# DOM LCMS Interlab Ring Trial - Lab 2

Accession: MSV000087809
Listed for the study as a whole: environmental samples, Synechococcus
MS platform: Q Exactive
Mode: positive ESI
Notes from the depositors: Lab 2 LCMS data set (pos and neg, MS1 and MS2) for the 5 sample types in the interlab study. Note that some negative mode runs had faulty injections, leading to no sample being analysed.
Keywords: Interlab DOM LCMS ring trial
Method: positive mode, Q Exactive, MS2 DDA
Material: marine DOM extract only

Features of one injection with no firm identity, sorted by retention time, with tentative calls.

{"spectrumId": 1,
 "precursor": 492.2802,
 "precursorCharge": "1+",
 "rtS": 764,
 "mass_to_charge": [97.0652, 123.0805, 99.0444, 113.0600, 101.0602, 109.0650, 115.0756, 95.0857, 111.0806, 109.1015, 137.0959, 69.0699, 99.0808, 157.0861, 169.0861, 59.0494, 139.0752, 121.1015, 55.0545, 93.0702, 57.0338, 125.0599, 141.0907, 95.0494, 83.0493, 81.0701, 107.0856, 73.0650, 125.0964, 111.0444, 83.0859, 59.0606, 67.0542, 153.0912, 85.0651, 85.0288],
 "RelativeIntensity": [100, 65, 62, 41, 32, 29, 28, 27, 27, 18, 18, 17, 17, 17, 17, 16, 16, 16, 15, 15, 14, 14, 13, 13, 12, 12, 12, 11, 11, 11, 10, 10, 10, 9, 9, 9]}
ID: Ranked ion formulas (unconfirmed): C23H42NO10+, score 0.76; C27H42NO5S+, score 0.20. If right, neutral C23H38O10, [M+NH4]+. Under C23H42NO10+: peaks explained: 169.0861 C9H13O3+, 157.0861 C8H13O3+, 153.0912 C9H13O2+, 141.0907 C8H13O2+, 139.0752 C8H11O2+, 137.0959 C9H13O+, 125.0964 C8H13O+, 125.0599 C7H9O2+, 121.1015 C9H13+, 115.0756 C6H11O2+, 113.0600 C6H9O2+, 111.0806 C7H11O+, 111.0444 C6H7O2+, 109.1015 C8H13+, 109.0650 C7H9O+, 107.0856 C8H11+, 101.0602 C5H9O2+, 99.0808 C6H11O+, 99.0444 C5H7O2+, 97.0652 C6H9O+, 95.0857 C7H11+, 95.0494 C6H7O+, 93.0702 C7H9+, 85.0651 C5H9O+, 85.0288 C4H5O2+, 83.0859 C6H11+, 83.0493 C5H7O+, 81.0701 C6H9+, 73.0650 C4H9O+, 69.0699 C5H9+, 67.0542 C5H7+, 59.0494 C3H7O+, 57.0338 C3H5O+, 55.0545 C4H7+. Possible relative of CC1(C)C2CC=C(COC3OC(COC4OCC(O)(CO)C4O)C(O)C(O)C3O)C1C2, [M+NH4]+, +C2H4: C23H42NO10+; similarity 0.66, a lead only.

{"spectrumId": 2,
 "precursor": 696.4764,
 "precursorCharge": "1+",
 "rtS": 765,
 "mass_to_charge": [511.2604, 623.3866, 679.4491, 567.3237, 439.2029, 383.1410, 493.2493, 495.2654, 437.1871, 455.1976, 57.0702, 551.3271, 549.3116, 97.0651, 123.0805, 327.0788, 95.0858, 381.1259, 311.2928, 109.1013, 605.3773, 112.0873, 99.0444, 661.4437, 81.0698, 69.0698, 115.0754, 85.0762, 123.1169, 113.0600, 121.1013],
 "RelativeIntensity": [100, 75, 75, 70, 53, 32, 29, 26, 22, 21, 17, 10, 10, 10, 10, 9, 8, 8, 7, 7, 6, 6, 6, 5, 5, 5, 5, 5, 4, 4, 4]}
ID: Ion formula probably C42H67NO5P+.
Peaks:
- 57.0702 = C4H9+
- 69.0698 = C5H9+
- 81.0698 = C6H9+
- 95.0858 = C7H11+
- 97.0651 = C6H9O+
- 99.0444 = C5H7O2+
- 109.1013 = C8H13+
- 113.0600 = C6H9O2+
- 115.0754 = C6H11O2+
- 121.1013 = C9H13+
- 123.1169 = C9H15+
- 327.0788 = C18H16O4P+
- 383.1410 = C22H24O4P+
- 439.2029 = C26H32O4P+
- 455.1976 = C26H32O5P+
- 495.2654 = C30H40O4P+
- 511.2604 = C30H40O5P+
- 551.3271 = C34H48O4P+
- 567.3237 = C34H48O5P+
- 623.3866 = C38H56O5P+ (C4H11N lost)
- 679.4491 = C42H64O5P+ (NH3 lost)

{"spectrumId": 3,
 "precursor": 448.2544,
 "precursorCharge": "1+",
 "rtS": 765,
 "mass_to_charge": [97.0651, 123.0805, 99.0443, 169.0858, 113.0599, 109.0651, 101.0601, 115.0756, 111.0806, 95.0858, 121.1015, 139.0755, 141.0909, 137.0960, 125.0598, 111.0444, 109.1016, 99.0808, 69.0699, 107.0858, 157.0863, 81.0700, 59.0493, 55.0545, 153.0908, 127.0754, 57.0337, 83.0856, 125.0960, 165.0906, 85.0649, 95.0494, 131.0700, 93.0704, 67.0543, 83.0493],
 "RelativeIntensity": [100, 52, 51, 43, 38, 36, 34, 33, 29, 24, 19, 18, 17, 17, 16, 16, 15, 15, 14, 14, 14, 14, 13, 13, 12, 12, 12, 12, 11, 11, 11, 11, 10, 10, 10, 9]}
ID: Ion formula probably C21H38NO9+. Another ion of the same compound would help confirm this.
Peaks:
- 55.0545 = C4H7+
- 57.0337 = C3H5O+
- 59.0493 = C3H7O+
- 67.0543 = C5H7+
- 69.0699 = C5H9+
- 81.0700 = C6H9+
- 83.0493 = C5H7O+
- 83.0856 = C6H11+
- 85.0649 = C5H9O+
- 93.0704 = C7H9+
- 95.0494 = C6H7O+
- 95.0858 = C7H11+
- 97.0651 = C6H9O+
- 99.0443 = C5H7O2+
- 99.0808 = C6H11O+
- 101.0601 = C5H9O2+
- 107.0858 = C8H11+
- 109.0651 = C7H9O+
- 109.1016 = C8H13+
- 111.0444 = C6H7O2+
- 111.0806 = C7H11O+
- 113.0599 = C6H9O2+
- 115.0756 = C6H11O2+
- 121.1015 = C9H13+
- 125.0598 = C7H9O2+
- 125.0960 = C8H13O+
- 127.0754 = C7H11O2+
- 131.0700 = C6H11O3+
- 137.0960 = C9H13O+
- 139.0755 = C8H11O2+
- 141.0909 = C8H13O2+
- 153.0908 = C9H13O2+
- 157.0863 = C8H13O3+
- 165.0906 = C10H13O2+
- 169.0858 = C9H13O3+

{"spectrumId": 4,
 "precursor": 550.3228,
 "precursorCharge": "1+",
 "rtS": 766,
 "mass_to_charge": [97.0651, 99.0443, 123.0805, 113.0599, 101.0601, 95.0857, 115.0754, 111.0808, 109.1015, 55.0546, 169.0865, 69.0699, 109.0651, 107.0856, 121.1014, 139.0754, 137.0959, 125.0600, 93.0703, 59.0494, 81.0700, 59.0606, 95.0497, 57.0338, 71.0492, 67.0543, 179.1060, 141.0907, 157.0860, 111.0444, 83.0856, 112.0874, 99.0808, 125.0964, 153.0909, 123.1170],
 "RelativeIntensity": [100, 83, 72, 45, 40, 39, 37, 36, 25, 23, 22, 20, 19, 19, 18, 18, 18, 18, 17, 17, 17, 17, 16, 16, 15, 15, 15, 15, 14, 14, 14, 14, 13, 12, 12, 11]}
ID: Ranked ion formulas (unconfirmed): C26H48NO11+, score 0.82. If right, neutral C26H44O11, [M+NH4]+. Under C26H48NO11+: main product ions: 179.1060 C11H15O2+, 169.0865 C9H13O3+, 157.0860 C8H13O3+, 153.0909 C9H13O2+, 141.0907 C8H13O2+, 139.0754 C8H11O2+, 137.0959 C9H13O+, 125.0964 C8H13O+, 125.0600 C7H9O2+, 123.1170 C9H15+, 121.1014 C9H13+, 115.0754 C6H11O2+, 113.0599 C6H9O2+, 111.0808 C7H11O+, 111.0444 C6H7O2+, 109.1015 C8H13+, 109.0651 C7H9O+, 107.0856 C8H11+, 101.0601 C5H9O2+, 99.0808 C6H11O+, 99.0443 C5H7O2+, 97.0651 C6H9O+, 95.0857 C7H11+, 95.0497 C6H7O+, 93.0703 C7H9+, 83.0856 C6H11+, 81.0700 C6H9+, 71.0492 C4H7O+, 69.0699 C5H9+, 67.0543 C5H7+, 59.0494 C3H7O+, 57.0338 C3H5O+, 55.0546 C4H7+.

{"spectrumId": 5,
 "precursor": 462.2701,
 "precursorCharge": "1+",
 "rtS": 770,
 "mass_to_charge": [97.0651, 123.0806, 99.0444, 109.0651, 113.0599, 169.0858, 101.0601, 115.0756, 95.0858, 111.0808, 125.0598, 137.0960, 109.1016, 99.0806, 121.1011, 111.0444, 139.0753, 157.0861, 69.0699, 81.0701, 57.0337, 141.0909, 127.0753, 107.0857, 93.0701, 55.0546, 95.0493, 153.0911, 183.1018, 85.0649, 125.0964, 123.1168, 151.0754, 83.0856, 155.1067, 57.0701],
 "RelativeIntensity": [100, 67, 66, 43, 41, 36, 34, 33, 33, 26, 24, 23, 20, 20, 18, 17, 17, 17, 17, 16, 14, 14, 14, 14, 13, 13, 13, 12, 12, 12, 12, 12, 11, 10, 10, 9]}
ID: Ranked ion formulas (unconfirmed): C22H40NO9+, score 0.77; C26H40NO4S+, score 0.10. If right, neutral C22H36O9, [M+NH4]+. Under C22H40NO9+: assigned ions: 183.1018 C10H15O3+, 169.0858 C9H13O3+, 157.0861 C8H13O3+, 155.1067 C9H15O2+, 153.0911 C9H13O2+, 151.0754 C9H11O2+, 141.0909 C8H13O2+, 139.0753 C8H11O2+, 137.0960 C9H13O+, 127.0753 C7H11O2+, 125.0964 C8H13O+, 125.0598 C7H9O2+, 123.1168 C9H15+, 121.1011 C9H13+, 115.0756 C6H11O2+, 113.0599 C6H9O2+, 111.0808 C7H11O+, 111.0444 C6H7O2+, 109.1016 C8H13+, 109.0651 C7H9O+, 107.0857 C8H11+, 101.0601 C5H9O2+, 99.0806 C6H11O+, 99.0444 C5H7O2+, 97.0651 C6H9O+, 95.0858 C7H11+, 95.0493 C6H7O+, 93.0701 C7H9+, 85.0649 C5H9O+, 83.0856 C6H11+, 81.0701 C6H9+, 69.0699 C5H9+, 57.0701 C4H9+, 57.0337 C3H5O+, 55.0546 C4H7+. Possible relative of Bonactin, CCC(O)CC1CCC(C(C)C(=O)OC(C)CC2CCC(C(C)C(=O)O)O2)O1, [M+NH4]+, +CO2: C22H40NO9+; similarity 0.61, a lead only.

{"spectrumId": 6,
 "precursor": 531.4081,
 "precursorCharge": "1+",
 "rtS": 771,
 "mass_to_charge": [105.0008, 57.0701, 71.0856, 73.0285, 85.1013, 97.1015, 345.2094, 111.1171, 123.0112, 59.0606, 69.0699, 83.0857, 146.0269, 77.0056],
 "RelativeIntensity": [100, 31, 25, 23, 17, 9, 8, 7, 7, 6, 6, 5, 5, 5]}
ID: [M+H]+ of C30H58O5S; probably CCCCCCCCCCCCOC(=O)CCSCCC(=O)OCCCCCCC(O)CCCCC or a near isomer. Likely class: Carboxylic acids and derivatives.
Ranked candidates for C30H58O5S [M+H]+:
- Didodecyl 3,3'-sulphinylbispropionate, CCCCCCCCCCCCOC(=O)CC[S+]([O-])CCC(=O)OCCCCCCCCCCCC (0.30)
- CCCCCCCCCCCCOC(=O)CCSCCC(=O)OCCCCCCC(O)CCCCC (0.05)
- CCCCCCCCCCCCOC(=O)CCSCC(O)C(=O)OCCCCCCCCCCCC (0.04)
- CC(C)CCCCCCCCCOC(=O)CC[S+]([O-])CCC(=O)OCCCCCCCCCC(C)C (in silico) (0.03)
- CCCCCCCCCCCCOC(=O)CCSCCC(=O)OCCCCCCCCCCCCO (in silico) (0.03)
- something else (0.55)
Peaks:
- 57.0701 = C4H9+
- 69.0699 = C5H9+
- 71.0856 = C5H11+
- 73.0285 = C3H5O2+
- 77.0056 = C2H5OS+
- 83.0857 = C6H11+
- 85.1013 = C6H13+
- 97.1015 = C7H13+
- 105.0008 = C3H5O2S+
- 111.1171 = C8H15+
- 123.0112 = C3H7O3S+
- 345.2094 = C18H33O4S+

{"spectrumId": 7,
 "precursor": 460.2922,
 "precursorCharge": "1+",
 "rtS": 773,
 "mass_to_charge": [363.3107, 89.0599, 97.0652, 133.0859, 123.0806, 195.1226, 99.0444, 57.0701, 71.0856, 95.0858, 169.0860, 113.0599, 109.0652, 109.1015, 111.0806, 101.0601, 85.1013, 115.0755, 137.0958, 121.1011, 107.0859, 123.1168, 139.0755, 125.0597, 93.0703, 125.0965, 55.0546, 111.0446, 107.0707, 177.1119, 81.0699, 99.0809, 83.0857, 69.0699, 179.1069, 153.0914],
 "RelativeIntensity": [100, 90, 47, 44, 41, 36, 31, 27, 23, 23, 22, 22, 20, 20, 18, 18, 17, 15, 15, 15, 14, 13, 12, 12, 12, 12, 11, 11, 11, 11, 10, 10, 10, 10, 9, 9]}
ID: Ion formula probably C23H42NO8+. This scan alone may not settle the call.
Peaks:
- 55.0546 = C4H7+
- 57.0701 = C4H9+
- 69.0699 = C5H9+
- 71.0856 = C5H11+
- 81.0699 = C6H9+
- 83.0857 = C6H11+
- 85.1013 = C6H13+
- 89.0599 = C4H9O2+
- 93.0703 = C7H9+
- 95.0858 = C7H11+
- 97.0652 = C6H9O+
- 99.0444 = C5H7O2+
- 99.0809 = C6H11O+
- 101.0601 = C5H9O2+
- 107.0707 = C4H11O3+
- 107.0859 = C8H11+
- 109.0652 = C7H9O+
- 109.1015 = C8H13+
- 111.0446 = C6H7O2+
- 111.0806 = C7H11O+
- 113.0599 = C6H9O2+
- 115.0755 = C6H11O2+
- 121.1011 = C9H13+
- 123.1168 = C9H15+
- 125.0597 = C7H9O2+
- 125.0965 = C8H13O+
- 133.0859 = C6H13O3+
- 137.0958 = C9H13O+
- 139.0755 = C8H11O2+
- 153.0914 = C9H13O2+
- 169.0860 = C9H13O3+
- 177.1119 = C8H17O4+
- 179.1069 = C11H15O2+
- 195.1226 = C8H19O5+

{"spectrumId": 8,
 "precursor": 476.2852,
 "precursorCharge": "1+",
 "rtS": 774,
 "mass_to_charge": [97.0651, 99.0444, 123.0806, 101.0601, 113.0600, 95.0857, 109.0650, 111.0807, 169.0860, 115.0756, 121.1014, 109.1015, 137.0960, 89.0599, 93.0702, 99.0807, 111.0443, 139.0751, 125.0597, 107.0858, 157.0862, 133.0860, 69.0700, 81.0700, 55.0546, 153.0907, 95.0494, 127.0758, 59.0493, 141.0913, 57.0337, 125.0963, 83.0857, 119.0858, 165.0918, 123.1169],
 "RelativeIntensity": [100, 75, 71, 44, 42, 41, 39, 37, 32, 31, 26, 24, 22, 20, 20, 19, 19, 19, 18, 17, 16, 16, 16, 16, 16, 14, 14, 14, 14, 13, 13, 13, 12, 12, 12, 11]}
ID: Ion formula probably C23H42NO9+.
Peaks:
- 55.0546 = C4H7+
- 57.0337 = C3H5O+
- 59.0493 = C3H7O+
- 69.0700 = C5H9+
- 81.0700 = C6H9+
- 83.0857 = C6H11+
- 89.0599 = C4H9O2+
- 93.0702 = C7H9+
- 95.0494 = C6H7O+
- 95.0857 = C7H11+
- 97.0651 = C6H9O+
- 99.0444 = C5H7O2+
- 99.0807 = C6H11O+
- 101.0601 = C5H9O2+
- 107.0858 = C8H11+
- 109.0650 = C7H9O+
- 109.1015 = C8H13+
- 111.0443 = C6H7O2+
- 111.0807 = C7H11O+
- 113.0600 = C6H9O2+
- 115.0756 = C6H11O2+
- 119.0858 = C9H11+
- 121.1014 = C9H13+
- 123.1169 = C9H15+
- 125.0597 = C7H9O2+
- 125.0963 = C8H13O+
- 127.0758 = C7H11O2+
- 133.0860 = C6H13O3+
- 137.0960 = C9H13O+
- 139.0751 = C8H11O2+
- 141.0913 = C8H13O2+
- 153.0907 = C9H13O2+
- 157.0862 = C8H13O3+
- 165.0918 = C10H13O2+
- 169.0860 = C9H13O3+

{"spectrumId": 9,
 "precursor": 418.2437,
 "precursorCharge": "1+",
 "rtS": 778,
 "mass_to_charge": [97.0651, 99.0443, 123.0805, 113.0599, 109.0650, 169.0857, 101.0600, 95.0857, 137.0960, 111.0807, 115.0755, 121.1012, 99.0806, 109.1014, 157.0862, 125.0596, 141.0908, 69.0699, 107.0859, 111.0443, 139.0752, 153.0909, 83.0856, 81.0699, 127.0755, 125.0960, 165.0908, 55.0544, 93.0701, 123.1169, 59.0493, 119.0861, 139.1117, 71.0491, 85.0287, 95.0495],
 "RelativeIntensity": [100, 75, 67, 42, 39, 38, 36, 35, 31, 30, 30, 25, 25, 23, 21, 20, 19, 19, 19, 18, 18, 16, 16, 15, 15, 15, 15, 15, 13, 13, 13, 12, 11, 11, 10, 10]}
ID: Ion formula probably C20H36NO8+.
Peaks:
- 55.0544 = C4H7+
- 59.0493 = C3H7O+
- 69.0699 = C5H9+
- 71.0491 = C4H7O+
- 81.0699 = C6H9+
- 83.0856 = C6H11+
- 85.0287 = C4H5O2+
- 93.0701 = C7H9+
- 95.0495 = C6H7O+
- 95.0857 = C7H11+
- 97.0651 = C6H9O+
- 99.0443 = C5H7O2+
- 99.0806 = C6H11O+
- 101.0600 = C5H9O2+
- 107.0859 = C8H11+
- 109.0650 = C7H9O+
- 109.1014 = C8H13+
- 111.0443 = C6H7O2+
- 111.0807 = C7H11O+
- 113.0599 = C6H9O2+
- 115.0755 = C6H11O2+
- 119.0861 = C9H11+
- 121.1012 = C9H13+
- 123.1169 = C9H15+
- 125.0596 = C7H9O2+
- 125.0960 = C8H13O+
- 127.0755 = C7H11O2+
- 137.0960 = C9H13O+
- 139.0752 = C8H11O2+
- 139.1117 = C9H15O+
- 141.0908 = C8H13O2+
- 153.0909 = C9H13O2+
- 157.0862 = C8H13O3+
- 165.0908 = C10H13O2+
- 169.0857 = C9H13O3+

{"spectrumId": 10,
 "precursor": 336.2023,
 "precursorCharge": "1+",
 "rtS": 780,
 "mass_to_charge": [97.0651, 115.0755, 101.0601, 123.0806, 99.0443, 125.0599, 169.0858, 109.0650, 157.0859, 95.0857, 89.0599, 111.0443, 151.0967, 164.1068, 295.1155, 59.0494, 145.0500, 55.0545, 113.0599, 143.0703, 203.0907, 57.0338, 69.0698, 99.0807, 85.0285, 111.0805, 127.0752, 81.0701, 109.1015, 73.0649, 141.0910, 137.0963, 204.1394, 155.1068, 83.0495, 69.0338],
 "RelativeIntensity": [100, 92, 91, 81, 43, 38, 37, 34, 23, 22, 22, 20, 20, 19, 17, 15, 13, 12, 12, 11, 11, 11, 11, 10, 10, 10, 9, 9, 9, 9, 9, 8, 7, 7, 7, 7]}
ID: Likely formula C15H26O7 ([M+NH4]+, ion C15H30NO7+).
Peaks:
- 55.0545 = C4H7+
- 57.0338 = C3H5O+
- 59.0494 = C3H7O+
- 69.0338 = C4H5O+
- 69.0698 = C5H9+
- 73.0649 = C4H9O+
- 81.0701 = C6H9+
- 83.0495 = C5H7O+
- 85.0285 = C4H5O2+
- 89.0599 = C4H9O2+
- 95.0857 = C7H11+
- 97.0651 = C6H9O+
- 99.0443 = C5H7O2+
- 99.0807 = C6H11O+
- 101.0601 = C5H9O2+
- 109.0650 = C7H9O+
- 109.1015 = C8H13+
- 111.0443 = C6H7O2+
- 111.0805 = C7H11O+
- 113.0599 = C6H9O2+
- 115.0755 = C6H11O2+
- 125.0599 = C7H9O2+
- 127.0752 = C7H11O2+
- 137.0963 = C9H13O+
- 141.0910 = C8H13O2+
- 143.0703 = C7H11O3+
- 145.0500 = C6H9O4+
- 151.0967 = C6H15O4+
- 155.1068 = C9H15O2+
- 157.0859 = C8H13O3+
- 164.1068 = C10H14NO+
- 169.0858 = C9H13O3+
- 203.0907 = C9H15O5+
- 204.1394 = C13H18NO+

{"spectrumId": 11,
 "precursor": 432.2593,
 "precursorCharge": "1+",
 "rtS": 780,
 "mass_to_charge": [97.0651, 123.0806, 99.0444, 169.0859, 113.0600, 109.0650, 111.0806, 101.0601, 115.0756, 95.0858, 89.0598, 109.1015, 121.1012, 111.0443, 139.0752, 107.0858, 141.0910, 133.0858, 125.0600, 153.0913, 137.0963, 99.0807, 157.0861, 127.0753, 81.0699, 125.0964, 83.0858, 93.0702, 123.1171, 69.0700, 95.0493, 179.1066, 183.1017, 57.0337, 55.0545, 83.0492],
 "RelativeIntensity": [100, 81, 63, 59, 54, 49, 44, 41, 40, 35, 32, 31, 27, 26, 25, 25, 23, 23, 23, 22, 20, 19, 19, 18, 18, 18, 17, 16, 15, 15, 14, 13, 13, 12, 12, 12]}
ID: Likely formula C21H34O8 ([M+NH4]+, ion C21H38NO8+).
Peaks:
- 55.0545 = C4H7+
- 57.0337 = C3H5O+
- 69.0700 = C5H9+
- 81.0699 = C6H9+
- 83.0492 = C5H7O+
- 83.0858 = C6H11+
- 89.0598 = C4H9O2+
- 93.0702 = C7H9+
- 95.0493 = C6H7O+
- 95.0858 = C7H11+
- 97.0651 = C6H9O+
- 99.0444 = C5H7O2+
- 99.0807 = C6H11O+
- 101.0601 = C5H9O2+
- 107.0858 = C8H11+
- 109.0650 = C7H9O+
- 109.1015 = C8H13+
- 111.0443 = C6H7O2+
- 111.0806 = C7H11O+
- 113.0600 = C6H9O2+
- 115.0756 = C6H11O2+
- 121.1012 = C9H13+
- 123.1171 = C9H15+
- 125.0600 = C7H9O2+
- 125.0964 = C8H13O+
- 127.0753 = C7H11O2+
- 133.0858 = C6H13O3+
- 137.0963 = C9H13O+
- 139.0752 = C8H11O2+
- 141.0910 = C8H13O2+
- 153.0913 = C9H13O2+
- 157.0861 = C8H13O3+
- 169.0859 = C9H13O3+
- 179.1066 = C11H15O2+
- 183.1017 = C10H15O3+

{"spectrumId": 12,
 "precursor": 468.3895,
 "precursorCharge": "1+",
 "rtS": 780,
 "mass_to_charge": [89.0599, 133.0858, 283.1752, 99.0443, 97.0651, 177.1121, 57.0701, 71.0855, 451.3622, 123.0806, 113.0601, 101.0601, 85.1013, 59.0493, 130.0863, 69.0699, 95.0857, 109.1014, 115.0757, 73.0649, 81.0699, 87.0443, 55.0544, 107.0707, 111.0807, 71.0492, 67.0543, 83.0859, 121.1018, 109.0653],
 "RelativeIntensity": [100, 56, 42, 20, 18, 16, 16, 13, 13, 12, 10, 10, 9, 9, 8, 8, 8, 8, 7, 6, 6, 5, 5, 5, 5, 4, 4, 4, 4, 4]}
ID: Likely formula C24H50O7 ([M+NH4]+, ion C24H54NO7+).
Ranked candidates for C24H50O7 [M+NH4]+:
- Hexaethylene glycol monododecyl ether, CCCCCCCCCCCCOCCOCCOCCOCCOCCOCCO (0.38)
- CCCCCCCCCCC(C)OCCOCCOCCOCCOCCOCCO (in silico) (0.05)
- something else (0.57)
Peaks:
- 55.0544 = C4H7+
- 57.0701 = C4H9+
- 59.0493 = C3H7O+
- 67.0543 = C5H7+
- 69.0699 = C5H9+
- 71.0492 = C4H7O+
- 71.0855 = C5H11+
- 73.0649 = C4H9O+
- 81.0699 = C6H9+
- 83.0859 = C6H11+
- 85.1013 = C6H13+
- 87.0443 = C4H7O2+
- 95.0857 = C7H11+
- 97.0651 = C6H9O+
- 99.0443 = C5H7O2+
- 101.0601 = C5H9O2+
- 107.0707 = C4H11O3+
- 109.0653 = C7H9O+
- 109.1014 = C8H13+
- 111.0807 = C7H11O+
- 113.0601 = C6H9O2+
- 115.0757 = C6H11O2+
- 121.1018 = C9H13+
- 283.1752 = C12H27O7+
- 451.3622 = C24H51O7+ (NH3 lost)

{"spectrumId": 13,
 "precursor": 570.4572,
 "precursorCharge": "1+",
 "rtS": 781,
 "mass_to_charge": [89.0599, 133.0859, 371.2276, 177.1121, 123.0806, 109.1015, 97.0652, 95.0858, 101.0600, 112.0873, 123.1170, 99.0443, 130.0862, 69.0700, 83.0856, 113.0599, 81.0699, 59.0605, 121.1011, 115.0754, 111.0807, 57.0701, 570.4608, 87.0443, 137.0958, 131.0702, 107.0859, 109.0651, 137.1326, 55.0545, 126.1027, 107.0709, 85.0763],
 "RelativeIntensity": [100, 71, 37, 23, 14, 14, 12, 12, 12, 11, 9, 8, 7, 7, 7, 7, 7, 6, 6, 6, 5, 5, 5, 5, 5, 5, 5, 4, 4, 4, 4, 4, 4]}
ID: Ion formula probably C29H64NO9+. The call may need more than this one scan.
Ranked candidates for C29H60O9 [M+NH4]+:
- CCCCCCCCCCCCCOCCOCCOCCOCCOCCOCCOCCOCCO (0.15)
- something else (0.85)
Peaks:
- 55.0545 = C4H7+
- 57.0701 = C4H9+
- 69.0700 = C5H9+
- 81.0699 = C6H9+
- 83.0856 = C6H11+
- 87.0443 = C4H7O2+
- 89.0599 = C4H9O2+
- 95.0858 = C7H11+
- 97.0652 = C6H9O+
- 99.0443 = C5H7O2+
- 101.0600 = C5H9O2+
- 107.0709 = C4H11O3+
- 107.0859 = C8H11+
- 109.0651 = C7H9O+
- 109.1015 = C8H13+
- 111.0807 = C7H11O+
- 113.0599 = C6H9O2+
- 115.0754 = C6H11O2+
- 121.1011 = C9H13+
- 123.1170 = C9H15+
- 131.0702 = C6H11O3+
- 133.0859 = C6H13O3+
- 137.0958 = C9H13O+
- 137.1326 = C10H17+
- 177.1121 = C8H17O4+
- 371.2276 = C16H35O9+
- 570.4608 = C29H64NO9+ precursor

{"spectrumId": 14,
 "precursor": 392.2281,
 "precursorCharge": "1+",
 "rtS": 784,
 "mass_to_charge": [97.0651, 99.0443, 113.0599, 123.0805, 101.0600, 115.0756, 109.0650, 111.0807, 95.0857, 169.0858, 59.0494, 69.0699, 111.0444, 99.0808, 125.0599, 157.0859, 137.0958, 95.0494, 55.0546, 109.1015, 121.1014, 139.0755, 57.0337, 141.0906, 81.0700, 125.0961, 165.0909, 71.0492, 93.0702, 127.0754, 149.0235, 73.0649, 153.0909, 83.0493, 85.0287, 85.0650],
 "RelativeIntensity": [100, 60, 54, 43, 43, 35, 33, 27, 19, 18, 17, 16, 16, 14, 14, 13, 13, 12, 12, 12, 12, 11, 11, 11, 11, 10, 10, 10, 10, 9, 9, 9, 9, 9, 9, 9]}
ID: Ion formula probably C18H34NO8+.
Peaks:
- 55.0546 = C4H7+
- 57.0337 = C3H5O+
- 59.0494 = C3H7O+
- 69.0699 = C5H9+
- 71.0492 = C4H7O+
- 73.0649 = C4H9O+
- 81.0700 = C6H9+
- 83.0493 = C5H7O+
- 85.0287 = C4H5O2+
- 85.0650 = C5H9O+
- 93.0702 = C7H9+
- 95.0494 = C6H7O+
- 95.0857 = C7H11+
- 97.0651 = C6H9O+
- 99.0443 = C5H7O2+
- 99.0808 = C6H11O+
- 101.0600 = C5H9O2+
- 109.0650 = C7H9O+
- 109.1015 = C8H13+
- 111.0444 = C6H7O2+
- 111.0807 = C7H11O+
- 113.0599 = C6H9O2+
- 115.0756 = C6H11O2+
- 121.1014 = C9H13+
- 125.0599 = C7H9O2+
- 125.0961 = C8H13O+
- 127.0754 = C7H11O2+
- 137.0958 = C9H13O+
- 139.0755 = C8H11O2+
- 141.0906 = C8H13O2+
- 149.0235 = C8H5O3+
- 153.0909 = C9H13O2+
- 157.0859 = C8H13O3+
- 165.0909 = C10H13O2+
- 169.0858 = C9H13O3+

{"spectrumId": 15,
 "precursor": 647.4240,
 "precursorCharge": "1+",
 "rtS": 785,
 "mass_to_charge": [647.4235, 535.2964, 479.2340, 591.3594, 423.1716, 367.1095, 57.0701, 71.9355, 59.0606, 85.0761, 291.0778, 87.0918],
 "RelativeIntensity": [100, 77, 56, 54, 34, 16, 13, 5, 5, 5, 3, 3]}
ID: Precursor loses C4H8 to 591.3594. Low-mass fragments fit 85.0761 C4H9N2+, 59.0606 C2H7N2+, 57.0701 C4H9+.

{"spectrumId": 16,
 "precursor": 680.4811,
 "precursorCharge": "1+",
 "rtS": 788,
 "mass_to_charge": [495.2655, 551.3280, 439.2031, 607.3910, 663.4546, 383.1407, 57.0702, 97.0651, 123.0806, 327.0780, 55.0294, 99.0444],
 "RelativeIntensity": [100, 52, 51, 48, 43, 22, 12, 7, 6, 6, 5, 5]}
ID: [M+NH4]+ of C42H63O4P, probably Tris(2,4-di-tert-butylphenyl)phosphate, CC(C)(C)c1ccc(OP(=O)(Oc2ccc(C(C)(C)C)cc2C(C)(C)C)Oc2ccc(C(C)(C)C)cc2C(C)(C)C)c(C(C)(C)C)c1. Likely class: Organic phosphoric acids and derivatives.
Ranked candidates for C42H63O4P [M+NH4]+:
- Tris(2,4-di-tert-butylphenyl)phosphate, CC(C)(C)c1ccc(OP(=O)(Oc2ccc(C(C)(C)C)cc2C(C)(C)C)Oc2ccc(C(C)(C)C)cc2C(C)(C)C)c(C(C)(C)C)c1 (0.82)
- something else (0.18)
Peaks:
- 57.0702 = C4H9+ (*C(C)(C)C)
- 97.0651 = C6H9O+
- 327.0780 = C18H16O4P+
- 383.1407 = C22H24O4P+
- 439.2031 = C26H32O4P+
- 495.2655 = C30H40O4P+
- 551.3280 = C34H48O4P+
- 607.3910 = C38H56O4P+ (C4H11N lost)
- 663.4546 = C42H64O4P+ (NH3 lost)
